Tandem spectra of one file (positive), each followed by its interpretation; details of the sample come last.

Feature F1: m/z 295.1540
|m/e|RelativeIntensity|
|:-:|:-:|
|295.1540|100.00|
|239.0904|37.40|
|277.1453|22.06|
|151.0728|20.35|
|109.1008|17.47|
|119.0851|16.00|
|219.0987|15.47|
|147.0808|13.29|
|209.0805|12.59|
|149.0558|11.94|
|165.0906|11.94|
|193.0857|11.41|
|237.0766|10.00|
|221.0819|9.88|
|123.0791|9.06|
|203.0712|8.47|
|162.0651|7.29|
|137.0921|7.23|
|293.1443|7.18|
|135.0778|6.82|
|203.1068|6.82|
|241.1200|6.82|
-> Composition C16H23O5+; not identified further. Retention time: 2.7 min.

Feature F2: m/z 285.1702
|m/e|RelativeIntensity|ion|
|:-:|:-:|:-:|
|209.1152|100.00||
|285.1701|76.42|C15H25O5+ (precursor)|
|151.0751|67.72|C9H11O2+|
|207.1379|40.43|C13H19O2+|
|189.1261|15.31|C13H17O+|
|123.0802|13.34|C8H11O+|
|210.1172|12.71||
|267.1594|11.53|C15H23O4+|
|249.1509|10.06||
|208.1424|7.65||
|192.1142|5.84||
|191.1058|5.75|C12H15O2+|
|152.0798|5.65||
|251.1279|5.56|C14H19O4+|
|165.0525|5.46||
|145.0992|5.43||
|137.0583|5.08||
|133.0639|4.89|C9H9O+|
|190.1349|4.83||
|268.1623|4.10||
|109.0645|4.03|C7H9O+|
|105.0713|4.00||
-> C15H25O5+; most likely C15H24O5 as [M+H]+. No structure assigned. Confidence 0.93. Retention time: 2.7 min.
Chance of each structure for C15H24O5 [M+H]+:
- Dihydroartemisinin, CC1CCC2C(C)C(O)OC3OC4(C)CCC1C32OO4, p=0.27
- CC1CCC2C(C)(O)COC3OC4(C)CCC1C32OO4, p=0.04
- not listed, p=0.69

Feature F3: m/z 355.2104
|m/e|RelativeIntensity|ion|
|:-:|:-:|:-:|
|109.1012|100.00|C8H13+|
|137.0935|24.61||
|291.1972|22.50|C18H27O3+|
|355.2081|21.92|C19H31O6+ (precursor)|
|309.2042|18.20|C18H29O4+|
|319.1868|15.52||
|95.0854|13.22|C7H11+|
|185.1130|12.82||
|337.1987|12.77|C19H29O5+|
|273.1876|12.02||
|292.1996|11.16||
|110.1054|10.76||
|157.1001|10.76|C12H13+|
|151.0727|10.36||
|149.0610|10.25||
|127.1116|9.22|C8H15O+|
|163.0744|9.16|C10H11O2+|
|275.1950|8.42||
|245.1182|8.13||
|143.0850|7.90|C11H11+|
|152.0842|7.73||
|155.1046|7.50||
-> Best ion formula, uncertain: C19H31O6+. Confidence 0.59. Retention time: 2.8 min.

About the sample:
Source: Cyanobacteria
Mass spectrometer: maXis
Dataset: Cyanobacteria Plate 32 33 34
Repository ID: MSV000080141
